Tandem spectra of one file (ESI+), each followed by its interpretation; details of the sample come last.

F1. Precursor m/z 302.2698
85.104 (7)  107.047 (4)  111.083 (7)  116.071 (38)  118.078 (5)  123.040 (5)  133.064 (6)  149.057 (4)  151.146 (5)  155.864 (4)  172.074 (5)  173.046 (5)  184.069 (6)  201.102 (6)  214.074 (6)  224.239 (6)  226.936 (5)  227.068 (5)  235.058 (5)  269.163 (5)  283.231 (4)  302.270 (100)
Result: Tentative composition C17H36NO3+. This scan alone may not settle the call. tR 7.3 min.

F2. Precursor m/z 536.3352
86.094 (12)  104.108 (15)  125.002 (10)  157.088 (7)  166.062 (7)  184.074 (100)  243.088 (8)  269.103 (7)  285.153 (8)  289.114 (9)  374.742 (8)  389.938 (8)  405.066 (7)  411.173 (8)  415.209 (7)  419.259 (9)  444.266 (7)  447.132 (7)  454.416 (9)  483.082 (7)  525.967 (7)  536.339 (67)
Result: Ion C26H51NO8P+, likely [M+H]+ of C26H50NO8P; structure open. This scan alone may not settle the call. tR 7.3 min.
Peak assignments: 104.108 C5H14NO+; 184.074 C5H15NO4P+; 536.339 C26H51NO8P+ precursor

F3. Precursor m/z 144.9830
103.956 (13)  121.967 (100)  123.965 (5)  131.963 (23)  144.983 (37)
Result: Tentative composition C5H2N2NaS+. The call may need more than this one scan. Much of the strong signal is not assigned to this ion. tR 7.3 min.

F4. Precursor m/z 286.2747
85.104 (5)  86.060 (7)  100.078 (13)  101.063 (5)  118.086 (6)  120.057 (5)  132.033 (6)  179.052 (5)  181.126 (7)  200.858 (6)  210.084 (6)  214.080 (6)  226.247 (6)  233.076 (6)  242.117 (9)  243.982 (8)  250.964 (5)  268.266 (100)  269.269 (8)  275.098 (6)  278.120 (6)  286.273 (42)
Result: The ion is C17H36NO2+. This scan alone may not settle the call. tR 7.3 min.

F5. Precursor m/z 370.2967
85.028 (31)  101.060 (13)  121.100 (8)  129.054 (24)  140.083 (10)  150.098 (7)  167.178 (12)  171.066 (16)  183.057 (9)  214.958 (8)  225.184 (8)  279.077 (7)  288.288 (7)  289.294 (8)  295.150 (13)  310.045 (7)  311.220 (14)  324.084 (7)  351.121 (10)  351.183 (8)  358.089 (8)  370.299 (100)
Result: By mass alone: 171.066 C8H11O4+, 140.083 C6H10N3O+, 101.060 C5H9O2+. No formula scored well. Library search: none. tR 7.4 min.

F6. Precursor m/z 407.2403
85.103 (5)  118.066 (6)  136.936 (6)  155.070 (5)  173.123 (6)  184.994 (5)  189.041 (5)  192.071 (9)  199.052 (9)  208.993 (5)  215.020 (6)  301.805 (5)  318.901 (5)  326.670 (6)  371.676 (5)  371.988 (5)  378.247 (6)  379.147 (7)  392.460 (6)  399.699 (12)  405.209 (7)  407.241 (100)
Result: By mass alone: 118.066 C8H8N+. No formula scored well. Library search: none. tR 7.4 min.

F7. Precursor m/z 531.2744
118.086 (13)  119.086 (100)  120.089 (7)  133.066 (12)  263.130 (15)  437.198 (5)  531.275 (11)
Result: By mass alone: 119.086 C9H11+, 118.086 C5H12NO2+. No formula scored well. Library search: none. tR 7.5 min.

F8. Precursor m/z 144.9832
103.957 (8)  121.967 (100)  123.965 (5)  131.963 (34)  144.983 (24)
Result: Likely chromium adduct ion: CrC2H7NO3+. This scan alone may not settle the call. tR 7.5 min.

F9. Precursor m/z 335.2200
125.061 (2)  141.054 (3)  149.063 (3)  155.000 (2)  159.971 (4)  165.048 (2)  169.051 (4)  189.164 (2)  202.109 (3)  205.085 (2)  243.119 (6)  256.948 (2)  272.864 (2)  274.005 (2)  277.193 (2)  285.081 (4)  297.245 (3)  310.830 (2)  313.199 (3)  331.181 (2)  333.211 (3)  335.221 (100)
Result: Precursor loses C6H10O4 to 189.164. No formula scored well. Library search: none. tR 7.5 min.

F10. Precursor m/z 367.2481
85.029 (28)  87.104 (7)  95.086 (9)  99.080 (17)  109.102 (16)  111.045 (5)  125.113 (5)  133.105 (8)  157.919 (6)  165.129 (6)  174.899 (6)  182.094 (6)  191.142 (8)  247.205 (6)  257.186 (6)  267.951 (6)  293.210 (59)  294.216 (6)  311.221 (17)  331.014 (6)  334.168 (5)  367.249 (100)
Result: By mass alone: 95.086 C7H11+. No formula scored well. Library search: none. tR 7.5 min.

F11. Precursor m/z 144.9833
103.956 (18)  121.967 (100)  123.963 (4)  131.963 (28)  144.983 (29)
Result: Likely chromium adduct ion: CrC2H7NO3+. This scan alone may not settle the call. tR 7.5 min.

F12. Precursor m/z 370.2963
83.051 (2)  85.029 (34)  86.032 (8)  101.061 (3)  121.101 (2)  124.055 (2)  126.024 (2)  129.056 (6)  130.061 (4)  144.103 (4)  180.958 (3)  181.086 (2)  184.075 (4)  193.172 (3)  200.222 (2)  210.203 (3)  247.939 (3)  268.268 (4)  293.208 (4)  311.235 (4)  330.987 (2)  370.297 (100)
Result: The ion is C21H40NO4+. This scan alone may not settle the call. tR 7.6 min.
Peak assignments: 85.029 C4H5O2+; 121.101 C9H13+; 129.056 C6H9O3+; 144.103 C7H14NO2+; 181.086 C10H13O3+ (loss of C11H27NO); 370.297 C21H40NO4+ precursor

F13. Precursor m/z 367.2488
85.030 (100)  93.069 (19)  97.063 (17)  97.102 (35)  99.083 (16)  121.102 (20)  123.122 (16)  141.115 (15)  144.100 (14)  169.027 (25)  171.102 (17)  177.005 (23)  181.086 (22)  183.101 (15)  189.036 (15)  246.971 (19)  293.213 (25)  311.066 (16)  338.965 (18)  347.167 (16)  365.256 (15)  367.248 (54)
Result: By mass alone: 171.102 C9H15O3+, 121.102 C9H13+. No formula scored well. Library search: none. tR 7.6 min.

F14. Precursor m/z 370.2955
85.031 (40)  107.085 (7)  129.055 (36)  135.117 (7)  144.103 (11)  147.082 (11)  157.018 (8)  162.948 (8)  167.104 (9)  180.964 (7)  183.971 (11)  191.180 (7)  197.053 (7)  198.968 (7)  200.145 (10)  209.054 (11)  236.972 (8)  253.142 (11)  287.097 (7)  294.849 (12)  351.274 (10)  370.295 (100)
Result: The ion is C21H40NO4+. This scan alone may not settle the call. tR 7.6 min.

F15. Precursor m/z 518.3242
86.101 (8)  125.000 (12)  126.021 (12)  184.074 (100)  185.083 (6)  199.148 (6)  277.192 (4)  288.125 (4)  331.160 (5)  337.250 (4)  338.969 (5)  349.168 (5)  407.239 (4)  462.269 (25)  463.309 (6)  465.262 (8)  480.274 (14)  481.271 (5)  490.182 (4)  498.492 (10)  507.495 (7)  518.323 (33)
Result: A weak lead: LPC 18:3, C26H48NO7P, [M+H]+. tR 7.6 min.
Peak assignments: 125.000 C2H6O4P+; 184.074 C5H15NO4P+; 518.323 C26H49NO7P+ precursor

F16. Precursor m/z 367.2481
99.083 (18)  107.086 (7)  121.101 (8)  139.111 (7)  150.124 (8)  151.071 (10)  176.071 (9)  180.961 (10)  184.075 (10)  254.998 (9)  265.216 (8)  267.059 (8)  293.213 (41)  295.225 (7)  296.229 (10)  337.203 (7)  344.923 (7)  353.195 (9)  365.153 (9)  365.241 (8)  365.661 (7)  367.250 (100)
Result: Tentative composition C21H35O5+. tR 7.6 min.

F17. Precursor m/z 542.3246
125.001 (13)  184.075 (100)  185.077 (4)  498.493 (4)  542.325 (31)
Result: A weak lead: LPC 20:5, C28H48NO7P, [M+H]+. This scan alone may not settle the call. tR 7.6 min.
Peak assignments: 125.001 C2H6O4P+; 184.075 C5H15NO4P+; 542.325 C28H49NO7P+ precursor

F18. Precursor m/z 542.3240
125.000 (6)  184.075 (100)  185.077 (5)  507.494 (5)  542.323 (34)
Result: A weak lead: LPC 20:5, C28H48NO7P, [M+H]+. This scan alone may not settle the call. tR 7.7 min.
Peak assignments: 125.000 C2H6O4P+; 184.075 C5H15NO4P+; 542.323 C28H49NO7P+ precursor

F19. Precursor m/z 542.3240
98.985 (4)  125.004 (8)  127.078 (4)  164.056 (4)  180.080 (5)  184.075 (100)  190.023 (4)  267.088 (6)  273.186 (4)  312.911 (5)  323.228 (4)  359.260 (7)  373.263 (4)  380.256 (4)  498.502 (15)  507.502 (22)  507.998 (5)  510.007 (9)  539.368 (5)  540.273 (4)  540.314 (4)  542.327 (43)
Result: A weak lead: LPC 20:5, C28H48NO7P, [M+H]+. tR 7.7 min.
Peak assignments: 98.985 H4O4P+; 184.075 C5H15NO4P+; 273.186 C18H25O2+; 359.260 C23H35O3+ (loss of C5H14NO4P); 542.327 C28H49NO7P+ precursor

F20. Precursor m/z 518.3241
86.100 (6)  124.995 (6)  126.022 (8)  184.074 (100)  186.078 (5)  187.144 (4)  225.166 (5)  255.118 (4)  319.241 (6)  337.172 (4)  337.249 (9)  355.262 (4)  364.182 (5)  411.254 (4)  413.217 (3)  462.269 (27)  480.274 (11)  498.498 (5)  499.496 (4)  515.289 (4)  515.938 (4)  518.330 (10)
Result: A weak lead: LPC 18:3, C26H48NO7P, [M+H]+. tR 7.7 min.
Peak assignments: 184.074 C5H15NO4P+; 225.166 C17H21+; 319.241 C17H36O3P+ (loss of C9H13NO4); 518.330 C26H49NO7P+ precursor

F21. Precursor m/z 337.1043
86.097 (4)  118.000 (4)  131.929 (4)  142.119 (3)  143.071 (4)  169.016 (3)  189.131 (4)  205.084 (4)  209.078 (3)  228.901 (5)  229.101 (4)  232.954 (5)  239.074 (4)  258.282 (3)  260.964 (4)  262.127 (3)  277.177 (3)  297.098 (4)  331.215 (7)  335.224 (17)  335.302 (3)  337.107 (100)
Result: By mass alone: 143.071 C7H11O3+, 86.097 C5H12N+. Possible markers: 86.097 (leucine or isoleucine immonium). No formula scored well. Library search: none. tR 7.7 min.

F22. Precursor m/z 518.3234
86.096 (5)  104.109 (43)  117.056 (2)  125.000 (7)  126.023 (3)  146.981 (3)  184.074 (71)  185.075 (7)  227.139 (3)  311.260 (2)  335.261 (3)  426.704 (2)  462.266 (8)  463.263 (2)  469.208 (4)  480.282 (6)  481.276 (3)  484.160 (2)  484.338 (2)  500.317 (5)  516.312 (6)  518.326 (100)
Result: Ion C26H49NO7P+, likely [M+H]+ of C26H48NO7P; structure open. Likely class: Glycerophospholipids. tR 7.7 min.
Peak assignments: 86.096 C5H12N+; 125.000 C2H6O4P+; 184.074 C5H15NO4P+; 500.317 C26H47NO6P+ (loss of H2O); 518.326 C26H49NO7P+ precursor

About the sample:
Organism or sample type: Mus musculus
Acquired on: maXis 4G
Study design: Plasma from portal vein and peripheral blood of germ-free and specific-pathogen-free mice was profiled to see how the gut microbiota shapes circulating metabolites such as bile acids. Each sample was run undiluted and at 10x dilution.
Material: portal vein blood plasma
Extract: methanol
Setting: germ-free
Dose: undiluted
Title: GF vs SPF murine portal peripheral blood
